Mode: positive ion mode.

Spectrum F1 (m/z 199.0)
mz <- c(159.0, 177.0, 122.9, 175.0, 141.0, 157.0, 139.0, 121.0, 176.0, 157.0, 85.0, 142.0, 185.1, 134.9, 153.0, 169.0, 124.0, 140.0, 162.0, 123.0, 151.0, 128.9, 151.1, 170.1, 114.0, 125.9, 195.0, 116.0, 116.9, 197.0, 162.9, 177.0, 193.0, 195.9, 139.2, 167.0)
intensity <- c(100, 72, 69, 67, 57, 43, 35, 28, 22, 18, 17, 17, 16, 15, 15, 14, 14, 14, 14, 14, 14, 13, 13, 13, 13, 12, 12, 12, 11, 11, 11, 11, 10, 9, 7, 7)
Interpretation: Likely inorganic or metal-containing ion. Estimated probability 0.80. Eluted at 400 s.

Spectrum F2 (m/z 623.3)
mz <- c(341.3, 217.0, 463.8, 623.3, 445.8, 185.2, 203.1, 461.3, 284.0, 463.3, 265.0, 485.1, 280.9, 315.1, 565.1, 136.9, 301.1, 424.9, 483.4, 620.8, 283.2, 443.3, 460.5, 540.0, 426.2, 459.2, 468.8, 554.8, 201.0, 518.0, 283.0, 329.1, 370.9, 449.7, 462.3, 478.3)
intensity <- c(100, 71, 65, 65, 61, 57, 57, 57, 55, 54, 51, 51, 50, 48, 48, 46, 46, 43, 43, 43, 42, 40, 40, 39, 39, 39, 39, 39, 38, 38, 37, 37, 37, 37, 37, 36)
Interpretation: Tentative composition C27H53NaO12P+. Another ion of the same compound would help confirm this. Eluted at 400 s.

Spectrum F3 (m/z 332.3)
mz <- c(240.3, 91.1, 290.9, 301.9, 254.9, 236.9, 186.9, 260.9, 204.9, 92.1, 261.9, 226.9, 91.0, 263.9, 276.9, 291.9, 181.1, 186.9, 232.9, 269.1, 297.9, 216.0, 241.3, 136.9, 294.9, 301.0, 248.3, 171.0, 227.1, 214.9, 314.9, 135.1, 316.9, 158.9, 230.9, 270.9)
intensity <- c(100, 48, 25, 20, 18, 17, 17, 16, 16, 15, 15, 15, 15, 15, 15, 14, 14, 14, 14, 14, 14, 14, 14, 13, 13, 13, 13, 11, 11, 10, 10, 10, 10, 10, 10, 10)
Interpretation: Tentative composition C23H42N+. This scan alone may not settle the call. Eluted at 401 s.

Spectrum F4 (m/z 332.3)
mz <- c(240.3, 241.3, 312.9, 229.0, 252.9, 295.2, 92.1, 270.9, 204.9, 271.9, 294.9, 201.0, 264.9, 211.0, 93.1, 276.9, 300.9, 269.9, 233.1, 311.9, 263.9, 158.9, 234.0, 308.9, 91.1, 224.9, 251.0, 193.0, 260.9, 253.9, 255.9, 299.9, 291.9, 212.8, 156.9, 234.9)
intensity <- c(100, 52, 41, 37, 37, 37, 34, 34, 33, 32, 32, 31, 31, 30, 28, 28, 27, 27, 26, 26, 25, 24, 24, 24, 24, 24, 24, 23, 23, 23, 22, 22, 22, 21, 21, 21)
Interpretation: Tentative composition C23H42N+. This scan alone may not settle the call. Eluted at 402 s.

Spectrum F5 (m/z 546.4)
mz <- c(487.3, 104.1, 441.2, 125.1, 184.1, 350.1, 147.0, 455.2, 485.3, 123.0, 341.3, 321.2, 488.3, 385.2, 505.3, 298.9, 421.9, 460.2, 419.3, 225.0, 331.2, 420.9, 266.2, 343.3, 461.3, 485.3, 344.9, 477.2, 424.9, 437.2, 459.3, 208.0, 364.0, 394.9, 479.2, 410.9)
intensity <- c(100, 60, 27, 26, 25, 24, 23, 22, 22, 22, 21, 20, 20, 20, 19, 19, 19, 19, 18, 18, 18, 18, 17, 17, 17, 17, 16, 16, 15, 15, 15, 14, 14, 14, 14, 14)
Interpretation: Tentative composition C26H54NNaO7P+. This scan alone may not settle the call. Eluted at 415 s.

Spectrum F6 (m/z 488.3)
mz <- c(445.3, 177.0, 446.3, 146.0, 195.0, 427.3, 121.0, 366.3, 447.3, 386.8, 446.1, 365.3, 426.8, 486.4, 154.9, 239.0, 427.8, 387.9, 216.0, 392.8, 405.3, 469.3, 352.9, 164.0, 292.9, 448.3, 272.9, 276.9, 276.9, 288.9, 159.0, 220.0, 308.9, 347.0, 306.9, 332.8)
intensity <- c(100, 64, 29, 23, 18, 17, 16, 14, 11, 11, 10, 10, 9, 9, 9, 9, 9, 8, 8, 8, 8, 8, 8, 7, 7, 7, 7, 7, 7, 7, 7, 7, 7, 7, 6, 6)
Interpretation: Tentative composition C23H48NNaO6P+. Eluted at 416 s.

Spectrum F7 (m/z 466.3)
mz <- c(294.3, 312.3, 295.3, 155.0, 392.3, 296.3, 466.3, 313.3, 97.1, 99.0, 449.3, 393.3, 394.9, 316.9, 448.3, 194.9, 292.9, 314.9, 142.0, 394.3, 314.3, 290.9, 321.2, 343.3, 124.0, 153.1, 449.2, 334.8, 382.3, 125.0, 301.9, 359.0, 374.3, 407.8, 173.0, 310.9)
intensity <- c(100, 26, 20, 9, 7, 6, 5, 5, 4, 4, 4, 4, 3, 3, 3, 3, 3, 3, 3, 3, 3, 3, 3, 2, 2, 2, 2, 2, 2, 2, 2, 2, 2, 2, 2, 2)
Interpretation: Composition C23H49NO6P+; not identified further. Eluted at 417 s.

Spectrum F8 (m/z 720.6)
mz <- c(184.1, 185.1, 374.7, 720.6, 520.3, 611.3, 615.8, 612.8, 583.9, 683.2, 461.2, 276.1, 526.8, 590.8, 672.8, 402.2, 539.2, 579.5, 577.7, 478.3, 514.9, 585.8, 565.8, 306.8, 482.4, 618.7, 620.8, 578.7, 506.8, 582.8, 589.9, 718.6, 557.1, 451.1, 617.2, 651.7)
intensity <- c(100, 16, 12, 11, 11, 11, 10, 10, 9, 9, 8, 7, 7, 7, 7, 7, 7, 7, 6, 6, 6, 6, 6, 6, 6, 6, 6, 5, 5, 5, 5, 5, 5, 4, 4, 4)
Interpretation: A weak lead: PC O-32:0, C40H82NO7P, [M+H]+. Estimated probability 0.58. Eluted at 418 s.

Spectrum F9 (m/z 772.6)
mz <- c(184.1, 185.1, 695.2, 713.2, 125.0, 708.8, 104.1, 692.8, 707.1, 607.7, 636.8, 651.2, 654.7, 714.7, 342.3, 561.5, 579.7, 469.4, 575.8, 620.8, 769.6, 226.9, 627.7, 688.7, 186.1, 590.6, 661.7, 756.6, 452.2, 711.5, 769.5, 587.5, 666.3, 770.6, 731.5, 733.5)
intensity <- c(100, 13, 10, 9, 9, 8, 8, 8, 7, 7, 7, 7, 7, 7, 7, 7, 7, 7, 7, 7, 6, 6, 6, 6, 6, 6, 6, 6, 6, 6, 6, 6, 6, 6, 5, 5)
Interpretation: Probably PC O-36:2, C44H86NO7P, as [M+H]+. Estimated probability 0.75. Eluted at 432 s.

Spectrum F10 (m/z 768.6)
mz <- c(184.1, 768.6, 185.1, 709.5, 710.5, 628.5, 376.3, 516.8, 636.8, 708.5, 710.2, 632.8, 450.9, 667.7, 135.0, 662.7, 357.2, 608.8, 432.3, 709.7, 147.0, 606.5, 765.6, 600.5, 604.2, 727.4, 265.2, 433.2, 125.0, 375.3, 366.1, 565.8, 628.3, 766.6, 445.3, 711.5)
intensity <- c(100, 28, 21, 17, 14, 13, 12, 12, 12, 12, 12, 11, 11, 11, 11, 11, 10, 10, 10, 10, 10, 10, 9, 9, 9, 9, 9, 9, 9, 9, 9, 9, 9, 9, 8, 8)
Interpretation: Tentative composition C44H83NO7P+. Eluted at 436 s.

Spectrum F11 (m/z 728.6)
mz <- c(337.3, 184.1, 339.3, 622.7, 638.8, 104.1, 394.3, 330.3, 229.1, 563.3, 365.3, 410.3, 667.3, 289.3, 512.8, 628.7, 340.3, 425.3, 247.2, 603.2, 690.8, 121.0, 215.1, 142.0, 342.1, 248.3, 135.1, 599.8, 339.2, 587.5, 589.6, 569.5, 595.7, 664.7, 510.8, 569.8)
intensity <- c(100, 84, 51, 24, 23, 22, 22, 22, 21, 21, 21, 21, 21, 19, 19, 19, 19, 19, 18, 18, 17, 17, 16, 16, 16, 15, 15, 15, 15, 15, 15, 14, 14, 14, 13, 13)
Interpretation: Tentative composition C41H79NO7P+. Eluted at 436 s.

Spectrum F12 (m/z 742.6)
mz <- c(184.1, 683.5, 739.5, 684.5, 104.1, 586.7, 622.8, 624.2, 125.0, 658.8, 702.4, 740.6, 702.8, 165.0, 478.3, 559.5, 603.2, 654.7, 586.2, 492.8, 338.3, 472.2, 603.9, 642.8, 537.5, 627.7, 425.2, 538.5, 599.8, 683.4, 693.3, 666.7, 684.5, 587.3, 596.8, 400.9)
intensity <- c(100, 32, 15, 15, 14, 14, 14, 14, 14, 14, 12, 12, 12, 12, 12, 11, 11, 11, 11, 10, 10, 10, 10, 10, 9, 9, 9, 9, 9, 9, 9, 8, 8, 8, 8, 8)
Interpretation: A weak lead: PC O-34:3, C42H80NO7P, [M+H]+. Estimated probability 0.61. Eluted at 437 s.

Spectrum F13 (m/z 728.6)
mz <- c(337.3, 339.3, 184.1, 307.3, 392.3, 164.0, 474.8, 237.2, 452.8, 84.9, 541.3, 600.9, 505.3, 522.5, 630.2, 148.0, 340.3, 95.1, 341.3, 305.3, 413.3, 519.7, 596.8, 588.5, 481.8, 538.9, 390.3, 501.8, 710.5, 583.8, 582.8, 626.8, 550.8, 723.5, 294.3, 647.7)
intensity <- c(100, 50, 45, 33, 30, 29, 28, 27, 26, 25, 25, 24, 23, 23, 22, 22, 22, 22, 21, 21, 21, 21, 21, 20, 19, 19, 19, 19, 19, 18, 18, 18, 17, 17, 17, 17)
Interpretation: Tentative composition C41H79NO7P+. This scan alone may not settle the call. Eluted at 438 s.

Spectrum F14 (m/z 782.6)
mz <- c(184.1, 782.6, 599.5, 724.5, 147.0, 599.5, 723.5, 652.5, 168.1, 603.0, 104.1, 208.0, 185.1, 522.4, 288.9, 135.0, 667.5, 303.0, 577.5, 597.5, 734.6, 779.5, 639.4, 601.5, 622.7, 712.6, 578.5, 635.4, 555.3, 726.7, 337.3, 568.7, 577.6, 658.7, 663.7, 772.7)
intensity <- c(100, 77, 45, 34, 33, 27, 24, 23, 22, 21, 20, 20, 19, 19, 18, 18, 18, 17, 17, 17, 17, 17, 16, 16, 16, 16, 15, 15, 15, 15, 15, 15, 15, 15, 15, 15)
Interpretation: Tentative composition C44H81NO8P+. Eluted at 439 s.

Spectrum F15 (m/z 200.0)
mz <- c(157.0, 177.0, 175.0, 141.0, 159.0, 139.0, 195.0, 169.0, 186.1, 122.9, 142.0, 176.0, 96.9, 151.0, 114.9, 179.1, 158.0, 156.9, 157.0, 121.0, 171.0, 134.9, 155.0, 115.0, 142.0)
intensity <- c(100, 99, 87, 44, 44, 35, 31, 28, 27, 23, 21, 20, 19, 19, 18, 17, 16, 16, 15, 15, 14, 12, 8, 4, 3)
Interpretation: Likely inorganic or metal-containing ion. Estimated probability 0.80. Eluted at 439 s.

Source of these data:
Organism or sample type: Homo sapiens
Mass spectrometer: maXis
Sample: clinical group: cystic fibrosis; material: sputum; extract: ethyl acetate then methanol; method: Bruker maXis qTOF, positive mode, LC-MS/MS
Study: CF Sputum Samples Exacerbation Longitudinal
Tags: cystic fibrosis, sputum
